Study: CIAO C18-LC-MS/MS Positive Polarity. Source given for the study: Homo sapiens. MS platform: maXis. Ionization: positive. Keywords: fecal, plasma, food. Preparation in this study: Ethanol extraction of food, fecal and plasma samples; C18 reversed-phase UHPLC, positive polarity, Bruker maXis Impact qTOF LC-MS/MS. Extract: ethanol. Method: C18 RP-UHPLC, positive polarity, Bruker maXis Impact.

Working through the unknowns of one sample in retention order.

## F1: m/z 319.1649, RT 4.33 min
106.064 8 C7H8N+
134.061 12 C8H8NO+
148.075 100 C9H10NO+
149.079 11
166.087 71 C9H12NO2+
176.070 22 C10H10NO2+
194.082 60 C10H12NO3+
216.103 10 C13H14NO2+
258.112 16 C15H16NO3+ (loss of C2H7NO)
259.142 7
Assignment: Ion C17H23N2O4+, likely [M+H]+ of C17H22N2O4; structure open.

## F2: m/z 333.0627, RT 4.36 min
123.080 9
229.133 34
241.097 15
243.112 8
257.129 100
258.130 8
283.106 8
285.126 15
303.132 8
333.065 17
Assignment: The ion is C12H14N4NaO4S+. Another ion of the same compound would help confirm this. Some main peaks are unassigned, so the spectrum may be mixed.

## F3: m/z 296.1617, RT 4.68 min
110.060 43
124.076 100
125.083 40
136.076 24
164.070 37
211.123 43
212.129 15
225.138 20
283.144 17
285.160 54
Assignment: No confident formula. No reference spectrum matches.
